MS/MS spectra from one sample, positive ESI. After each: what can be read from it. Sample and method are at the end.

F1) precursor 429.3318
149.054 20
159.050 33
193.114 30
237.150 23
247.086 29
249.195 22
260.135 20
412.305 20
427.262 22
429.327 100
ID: Ion formula probably C23H45N2O5+. This scan alone may not settle the call. Much of the strong signal is not assigned to this ion. Eluted at 264 s.

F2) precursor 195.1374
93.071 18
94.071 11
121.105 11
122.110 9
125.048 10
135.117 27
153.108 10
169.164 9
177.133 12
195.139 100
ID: Ion C12H19O2+, likely [M+H]+ of C12H18O2; structure open. Eluted at 284 s.

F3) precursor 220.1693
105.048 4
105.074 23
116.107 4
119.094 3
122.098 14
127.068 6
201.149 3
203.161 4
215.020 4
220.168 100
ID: Ion formula C14H22NO+; adduct and structure open. Eluted at 286 s.

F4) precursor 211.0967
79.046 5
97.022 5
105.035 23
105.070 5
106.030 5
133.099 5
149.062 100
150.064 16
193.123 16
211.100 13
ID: Ion formula C11H15O4+; adduct and structure open. This scan alone may not settle the call. Much of the strong signal is not assigned to this ion. Eluted at 265 s.

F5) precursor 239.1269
105.035 35 C7H5O+
117.093 21
131.085 5 C10H11+
139.149 4 C10H19+ (loss of C3O4)
163.013 5
163.030 5
163.074 100 C10H11O2+ (loss of C3H8O2)
164.077 11
181.067 5
ID: Ion C13H19O4+, likely [M+H]+ of C13H18O4; structure open. Class: Benzene and substituted derivatives. This scan alone may not settle the call. Estimated probability 0.93. Eluted at 277 s.
Chance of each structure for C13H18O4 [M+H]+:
- 1-(2-hydroxypropoxy)propan-2-yl benzoate, CC(O)COCC(C)OC(=O)c1ccccc1, p=0.17
- 1-(1-hydroxypropan-2-yloxy)propan-2-yl benzoate, CC(CO)OCC(C)OC(=O)c1ccccc1, p=0.08
- 2-(2-hydroxypropoxy)propyl benzoate, CC(O)COC(C)COC(=O)c1ccccc1, p=0.08
- 3-(3-hydroxypropoxy)propyl benzoate, O=C(OCCCOCCCO)c1ccccc1, p=0.05
- 2-(1-hydroxypropan-2-yloxy)propyl benzoate, CC(CO)OC(C)COC(=O)c1ccccc1, p=0.04
- not listed, p=0.58

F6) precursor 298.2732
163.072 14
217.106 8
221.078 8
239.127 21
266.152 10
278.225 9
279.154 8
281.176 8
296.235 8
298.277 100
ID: Ion formula probably C18H36NO2+. This scan alone may not settle the call. Eluted at 269 s.

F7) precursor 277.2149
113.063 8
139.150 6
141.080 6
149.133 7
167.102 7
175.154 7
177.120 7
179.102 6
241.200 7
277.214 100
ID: Ion formula probably C18H29O2+. Eluted at 277 s.

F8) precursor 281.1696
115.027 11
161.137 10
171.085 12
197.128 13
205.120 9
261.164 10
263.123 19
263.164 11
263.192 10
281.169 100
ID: Neutral losses: HF to 261.164. Eluted at 272 s.

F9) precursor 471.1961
227.128 5 C12H19O4+
233.079 26
245.055 4
259.092 5 C13H16NaO4+
261.108 100 C13H18NaO4+
262.084 5
262.109 7
301.092 5
469.260 4
471.195 11 C24H32NaO8+ precursor
ID: Ion C24H32NaO8+, likely [M+Na]+ of C24H32O8; structure open. This scan alone may not settle the call. Estimated probability 0.77. Eluted at 262 s.

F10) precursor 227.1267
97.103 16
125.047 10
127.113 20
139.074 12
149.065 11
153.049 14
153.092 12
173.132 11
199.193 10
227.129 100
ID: Ion formula probably C12H19O4+. This spectrum alone may not be enough to confirm it. Eluted at 262 s.

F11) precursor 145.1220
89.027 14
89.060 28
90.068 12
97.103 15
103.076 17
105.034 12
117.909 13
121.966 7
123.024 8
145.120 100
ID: Neutral losses: C3H6 to 103.076, C4H8 to 89.060. Low-mass fragments fit 97.103 C7H13+, 89.060 C4H9O2+. Commonly read as 89.060 (polyethylene glycol unit), though other structures fit. Tentative formulas, best first: C8H17O2+, score 0.12. Eluted at 277 s.

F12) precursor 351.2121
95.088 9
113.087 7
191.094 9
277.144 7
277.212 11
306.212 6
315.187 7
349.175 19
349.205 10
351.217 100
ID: Ion formula probably C20H31O5+. This scan alone may not settle the call. Eluted at 293 s.

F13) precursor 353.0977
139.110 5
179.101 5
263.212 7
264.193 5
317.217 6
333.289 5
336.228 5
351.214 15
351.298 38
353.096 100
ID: Ion formula C18H18NaO6+; adduct and structure open. Another ion of the same compound would help confirm this. Eluted at 279 s.

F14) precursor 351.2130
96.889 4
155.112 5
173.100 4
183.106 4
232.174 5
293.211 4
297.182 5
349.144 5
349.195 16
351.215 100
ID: Ion formula probably C20H31O5+. This scan alone may not settle the call. Eluted at 259 s.

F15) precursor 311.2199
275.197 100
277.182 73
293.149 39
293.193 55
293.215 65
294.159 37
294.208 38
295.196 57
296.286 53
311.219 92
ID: Ion formula probably C18H31O4+. This scan alone may not settle the call. Much of the strong signal is not assigned to this ion. Eluted at 273 s.

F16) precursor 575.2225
261.109 41 C13H18NaO4+
337.047 6
337.104 100
338.108 15
365.133 29 C20H22NaO5+
ID: Ion formula probably C31H36NaO9+. Estimated probability 0.60. Eluted at 259 s.

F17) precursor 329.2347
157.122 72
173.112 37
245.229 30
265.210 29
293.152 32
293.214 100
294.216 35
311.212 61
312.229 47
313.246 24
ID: Ion formula probably C18H33O5+. This scan alone may not settle the call. Much of the strong signal is not assigned to this ion. Eluted at 269 s.

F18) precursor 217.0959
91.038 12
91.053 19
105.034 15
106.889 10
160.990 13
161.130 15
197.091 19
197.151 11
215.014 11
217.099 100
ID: Neutral losses: HF to 197.091. Eluted at 269 s.

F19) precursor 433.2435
97.103 11 C7H13+
171.106 14
189.116 20
227.129 100 C12H19O4+
228.131 16
233.073 12
245.134 41
397.227 20 C21H33O7+ (loss of 2 H2O)
415.233 84 C21H35O8+ (loss of H2O)
416.236 23
ID: Ion formula probably C21H37O9+. Eluted at 263 s.

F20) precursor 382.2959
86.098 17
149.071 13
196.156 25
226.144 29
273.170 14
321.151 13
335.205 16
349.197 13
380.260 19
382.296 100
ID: Ion formula probably C22H40NO4+. This scan alone may not settle the call. Eluted at 276 s.

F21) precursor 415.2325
97.101 10 C7H13+
125.095 10 C8H13O+
165.087 3
171.100 7
175.112 7 C12H15O+
189.114 19 C9H17O4+
190.104 4
227.127 27 C12H19O4+
302.227 6
415.230 100 C21H35O8+ precursor
ID: Ion formula probably C21H35O8+. Possibly formed in the source. Estimated probability 0.88. Eluted at 262 s.

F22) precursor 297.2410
95.087 6 C7H11+
109.103 7
113.096 9 C7H13O+
123.118 6 C9H15+
187.124 6
261.220 11 C18H29O+ (loss of 2 H2O)
277.210 6
279.230 100 C18H31O2+ (loss of H2O)
280.233 21
297.241 15 C18H33O3+ precursor
ID: Ion C18H33O3+, likely [M+H]+ of C18H32O3; structure open. Estimated probability 0.90. Eluted at 293 s.

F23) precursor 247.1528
89.024 92 C3H5O3+
99.009 10 C4H3O3+
117.023 10
135.028 38 C4H7O5+
145.088 86 C7H13O3+
146.092 10
173.036 10
173.080 100 C8H13O4+ (loss of C4H10O)
191.066 10
191.092 42 C8H15O5+ (loss of C4H8)
ID: Likely dibutyl (s)-malate, CCCCOC(=O)CC(O)C(=O)OCCCC (C12H22O5, [M+H]+). Estimated probability 0.72. Eluted at 290 s.
Chance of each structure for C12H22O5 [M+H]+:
- dibutyl (s)-malate, CCCCOC(=O)CC(O)C(=O)OCCCC, p=0.72
- not listed, p=0.28

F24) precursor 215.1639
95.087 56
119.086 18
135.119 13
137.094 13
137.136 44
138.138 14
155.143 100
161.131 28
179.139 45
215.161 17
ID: Ion C12H23O3+, likely [M+H]+ of C12H22O3; structure open. Eluted at 260 s.

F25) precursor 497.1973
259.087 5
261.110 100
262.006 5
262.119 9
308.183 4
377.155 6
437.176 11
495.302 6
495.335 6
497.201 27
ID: Neutral losses: C2H4O2 to 437.176. Tentative formulas, best first: C19H33N2O13+, score 0.08. Eluted at 262 s.

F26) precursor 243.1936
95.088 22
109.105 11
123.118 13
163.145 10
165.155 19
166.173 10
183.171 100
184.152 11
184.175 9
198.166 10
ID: Ion formula probably C14H27O3+. This scan alone may not settle the call. Much of the strong signal is not assigned to this ion. Eluted at 279 s.

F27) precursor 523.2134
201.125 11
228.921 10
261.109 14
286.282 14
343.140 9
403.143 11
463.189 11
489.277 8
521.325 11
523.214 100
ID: Ion formula probably C24H36NaO11+. Eluted at 272 s.

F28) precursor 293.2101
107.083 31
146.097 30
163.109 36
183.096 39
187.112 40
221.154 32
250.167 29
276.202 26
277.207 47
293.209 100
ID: Ion formula probably C18H29O3+. This scan alone may not settle the call. Much of the strong signal is not assigned to this ion. Eluted at 268 s.

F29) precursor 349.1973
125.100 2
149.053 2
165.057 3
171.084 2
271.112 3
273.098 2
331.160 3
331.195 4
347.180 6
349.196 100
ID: Ion formula probably C18H30NaO5+. Another ion of the same compound would help confirm this. Eluted at 288 s.

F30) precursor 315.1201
105.034 13 C7H5O+ benzoyl
149.059 100 C9H9O2+
150.064 10
259.165 7
277.177 12
ID: Likely Diethylene glycol dibenzoate, O=C(OCCOCCOC(=O)c1ccccc1)c1ccccc1 (C18H18O5, [M+H]+). This scan alone may not settle the call. Estimated probability 0.87. Eluted at 272 s.
Chance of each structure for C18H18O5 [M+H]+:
- Diethylene glycol dibenzoate, O=C(OCCOCCOC(=O)c1ccccc1)c1ccccc1, p=0.87
- not listed, p=0.13

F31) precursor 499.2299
99.047 4
152.072 4
259.093 10 C13H16NaO4+
261.108 100 C13H18NaO4+
262.110 15
293.154 5
497.201 14
ID: Ion formula probably C26H36NaO8+. Estimated probability 0.88. Eluted at 260 s.

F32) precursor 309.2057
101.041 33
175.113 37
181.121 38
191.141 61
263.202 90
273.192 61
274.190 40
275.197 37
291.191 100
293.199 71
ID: Neutral losses: CH2O2 to 263.202. Eluted at 288 s.

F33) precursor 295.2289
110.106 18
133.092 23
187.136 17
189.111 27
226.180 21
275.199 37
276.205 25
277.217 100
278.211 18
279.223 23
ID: Ion formula C18H31O3+; adduct and structure open. This scan alone may not settle the call. Much of the strong signal is not assigned to this ion. Eluted at 287 s.

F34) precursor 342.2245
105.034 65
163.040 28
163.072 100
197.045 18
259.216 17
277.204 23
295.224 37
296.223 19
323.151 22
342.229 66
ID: Ion formula probably C18H32NO5+. This scan alone may not settle the call. Eluted at 275 s.

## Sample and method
Source: Homo sapiens
Instrument: maXis
Preparation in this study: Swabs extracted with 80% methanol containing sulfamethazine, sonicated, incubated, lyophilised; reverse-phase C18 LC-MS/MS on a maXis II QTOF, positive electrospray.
Sample: method: reverse phase C18, positive ESI, maXis II; clinical group: deceased; treatment: decomposition of donor body outdoors; material: skin swab; extract: 80% methanol
Dataset: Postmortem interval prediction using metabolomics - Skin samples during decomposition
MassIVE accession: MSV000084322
